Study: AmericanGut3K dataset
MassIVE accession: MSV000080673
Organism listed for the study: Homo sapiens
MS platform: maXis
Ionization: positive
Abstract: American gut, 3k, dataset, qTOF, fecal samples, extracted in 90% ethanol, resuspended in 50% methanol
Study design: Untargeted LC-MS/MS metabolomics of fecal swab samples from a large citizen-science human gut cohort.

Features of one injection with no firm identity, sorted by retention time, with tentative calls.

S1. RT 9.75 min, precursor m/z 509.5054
large [50-100%]: [254.249 [C16H32NO+]	282.278 [C18H36NO+]	509.505 [C32H65N2O2+ (precursor)]]
medium [15-50%]: [283.285	507.337]
small [0-15%]: [85.106	165.053	177.095	177.988	179.057	212.981	227.222	253.264 [C16H33N2+]	255.251	271.269	281.296	299.308	310.310 [C20H40NO+]	327.219	334.904	353.328	447.293]
Result: Tentative composition C32H65N2O2+. This scan alone may not settle the call. (p = 0.77).
Chance of each structure for C32H64N2O2 [M+H]+: N-[2-(tetradecanoylamino)ethyl]hexadecanamide, CCCCCCCCCCCCCCCC(=O)NCCNC(=O)CCCCCCCCCCCCC: 0.11; N-[4-(tetradecanoylamino)butyl]tetradecanamide, CCCCCCCCCCCCCC(=O)NCCCCNC(=O)CCCCCCCCCCCCC: 0.03; not listed: 0.86

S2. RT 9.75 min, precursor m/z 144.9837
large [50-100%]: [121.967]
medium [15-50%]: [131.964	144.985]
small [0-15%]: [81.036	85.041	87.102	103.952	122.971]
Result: Tentative composition C5H2N2NaS+. This scan alone may not settle the call. Some main peaks are unassigned, so the spectrum may be mixed.

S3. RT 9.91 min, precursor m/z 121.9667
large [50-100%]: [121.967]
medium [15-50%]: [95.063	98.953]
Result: Reads as inorganic or metal-containing ion. This scan alone may not settle the call. (p = 0.56)

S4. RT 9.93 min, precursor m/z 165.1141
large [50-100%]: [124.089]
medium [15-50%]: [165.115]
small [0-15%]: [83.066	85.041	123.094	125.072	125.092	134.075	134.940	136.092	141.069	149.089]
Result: Tentative composition C8H13N4+. This scan alone may not settle the call. Some main peaks are unassigned, so the spectrum may be mixed.

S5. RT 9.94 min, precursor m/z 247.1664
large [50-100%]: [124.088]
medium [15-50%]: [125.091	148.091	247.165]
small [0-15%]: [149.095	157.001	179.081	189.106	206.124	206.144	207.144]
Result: The ion is C12H19N6+. This scan alone may not settle the call.

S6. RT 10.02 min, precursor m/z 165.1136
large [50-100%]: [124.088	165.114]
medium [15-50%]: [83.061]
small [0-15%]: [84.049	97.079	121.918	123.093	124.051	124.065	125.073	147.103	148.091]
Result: Tentative composition C8H13N4+. This scan alone may not settle the call.

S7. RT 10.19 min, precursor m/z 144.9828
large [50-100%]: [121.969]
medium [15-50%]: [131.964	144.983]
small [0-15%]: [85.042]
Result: Reads as inorganic or metal-containing ion. (p = 0.80)

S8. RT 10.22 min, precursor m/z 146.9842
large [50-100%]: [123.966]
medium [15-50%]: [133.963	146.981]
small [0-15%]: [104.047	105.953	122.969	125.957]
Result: Reads as inorganic or metal-containing ion. (p = 0.80)

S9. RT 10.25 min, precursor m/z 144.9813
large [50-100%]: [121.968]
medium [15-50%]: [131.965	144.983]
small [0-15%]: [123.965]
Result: Reads as inorganic or metal-containing ion. (p = 0.80)

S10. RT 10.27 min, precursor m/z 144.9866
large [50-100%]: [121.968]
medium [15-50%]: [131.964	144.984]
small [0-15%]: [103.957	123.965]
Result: Reads as inorganic or metal-containing ion. (p = 0.80)

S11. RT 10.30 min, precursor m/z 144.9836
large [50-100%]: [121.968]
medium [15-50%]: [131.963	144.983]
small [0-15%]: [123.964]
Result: Tentative composition C5H2N2NaS+. This scan alone may not settle the call. Some main peaks are unassigned, so the spectrum may be mixed.

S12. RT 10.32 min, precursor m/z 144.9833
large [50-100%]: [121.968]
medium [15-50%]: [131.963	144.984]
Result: Tentative composition C5H2N2NaS+. This scan alone may not settle the call. Some main peaks are unassigned, so the spectrum may be mixed.

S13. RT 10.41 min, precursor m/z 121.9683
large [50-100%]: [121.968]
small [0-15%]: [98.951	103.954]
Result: Reads as inorganic or metal-containing ion. This scan alone may not settle the call. (p = 0.51)

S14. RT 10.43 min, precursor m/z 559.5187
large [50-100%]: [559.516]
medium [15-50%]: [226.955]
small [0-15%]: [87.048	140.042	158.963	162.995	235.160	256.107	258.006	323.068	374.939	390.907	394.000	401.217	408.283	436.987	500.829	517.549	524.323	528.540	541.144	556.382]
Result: Tentative composition C34H68N2NaO2+. Another ion of the same compound would help confirm this.

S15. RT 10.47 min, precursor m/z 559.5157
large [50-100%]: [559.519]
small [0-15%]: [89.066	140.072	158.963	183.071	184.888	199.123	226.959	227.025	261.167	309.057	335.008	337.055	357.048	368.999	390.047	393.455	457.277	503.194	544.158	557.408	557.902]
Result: Tentative composition C34H68N2NaO2+. Another ion of the same compound would help confirm this.

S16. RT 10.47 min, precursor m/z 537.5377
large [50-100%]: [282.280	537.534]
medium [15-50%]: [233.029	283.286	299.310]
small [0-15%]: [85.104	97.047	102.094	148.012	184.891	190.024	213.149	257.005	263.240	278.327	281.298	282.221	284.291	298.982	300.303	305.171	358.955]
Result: Tentative composition C34H69N2O2+. This scan alone may not settle the call.

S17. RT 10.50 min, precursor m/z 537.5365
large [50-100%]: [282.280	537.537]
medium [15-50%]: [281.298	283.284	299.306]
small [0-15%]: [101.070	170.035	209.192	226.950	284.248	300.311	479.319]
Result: The ion is C34H69N2O2+. This scan alone may not settle the call.
